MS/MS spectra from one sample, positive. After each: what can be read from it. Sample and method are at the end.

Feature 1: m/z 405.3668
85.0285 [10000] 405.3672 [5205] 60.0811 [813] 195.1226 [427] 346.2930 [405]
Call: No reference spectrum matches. No formula scored well. Small ions: 85.0285 C4H5O2+, 60.0811 C3H10N+.

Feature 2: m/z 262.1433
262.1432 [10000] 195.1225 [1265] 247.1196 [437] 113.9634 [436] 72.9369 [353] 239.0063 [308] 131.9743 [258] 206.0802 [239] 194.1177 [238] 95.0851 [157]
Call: Tentative composition C15H20NO3+.

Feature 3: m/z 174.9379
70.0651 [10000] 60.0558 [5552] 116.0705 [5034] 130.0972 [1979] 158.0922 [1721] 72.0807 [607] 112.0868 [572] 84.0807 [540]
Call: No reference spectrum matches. No formula scored well.

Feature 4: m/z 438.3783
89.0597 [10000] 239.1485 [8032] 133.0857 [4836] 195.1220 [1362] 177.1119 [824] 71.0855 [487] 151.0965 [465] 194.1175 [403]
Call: C23H52NO6+; most likely C23H48O6 as [M+NH4]+. No structure assigned.
Ranked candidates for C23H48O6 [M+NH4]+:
2-[2-[2-[2-(2-tridecoxyethoxy)ethoxy]ethoxy]ethoxy]ethanol, CCCCCCCCCCCCCOCCOCCOCCOCCOCCO (20%)
CCCCCCCCCCCC(C)OCCOCCOCCOCCOCCO (in silico) (11%)
something else (69%)
Fragment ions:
71.0855 C5H11+
151.0965 C6H15O4+
195.1220 C8H19O5+
239.1485 C10H23O6+

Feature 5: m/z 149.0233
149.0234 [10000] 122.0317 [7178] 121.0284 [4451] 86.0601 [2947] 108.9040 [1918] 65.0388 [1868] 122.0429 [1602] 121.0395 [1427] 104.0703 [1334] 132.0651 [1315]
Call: Tentative composition C8H5O3+. Some main peaks are unassigned, so the spectrum may be mixed.

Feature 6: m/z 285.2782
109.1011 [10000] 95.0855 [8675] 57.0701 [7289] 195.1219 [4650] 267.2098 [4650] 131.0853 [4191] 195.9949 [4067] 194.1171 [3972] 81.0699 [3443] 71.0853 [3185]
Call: C18H37O2+; most likely C18H36O2 as [M+H]+. No structure assigned.
Ranked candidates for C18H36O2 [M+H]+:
stearic acid, CCCCCCCCCCCCCCCCCC(=O)O (17%)
Methyl heptadecanoate, CCCCCCCCCCCCCCCCC(=O)OC (9%)
something else (74%)
Fragment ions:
57.0701 C4H9+
71.0853 C5H11+
81.0699 C6H9+
95.0855 C7H11+
109.1011 C8H13+

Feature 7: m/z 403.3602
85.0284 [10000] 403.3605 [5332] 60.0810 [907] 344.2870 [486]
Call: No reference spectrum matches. No formula scored well. Small ions: 85.0284 C4H5O2+, 60.0810 C3H10N+.

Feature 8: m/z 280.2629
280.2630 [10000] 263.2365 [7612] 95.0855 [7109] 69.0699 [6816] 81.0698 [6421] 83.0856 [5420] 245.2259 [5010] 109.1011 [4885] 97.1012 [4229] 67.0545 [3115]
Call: A weak lead: FA 18:2 amide, C18H33NO, [M+H]+.
Fragment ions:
67.0545 C5H7+
69.0699 C5H9+
81.0698 C6H9+
83.0856 C6H11+
95.0855 C7H11+
97.1012 C7H13+
109.1011 C8H13+
245.2259 C18H29+ (H2O + NH3 lost)
263.2365 C18H31O+ (NH3 lost)
280.2630 precursor
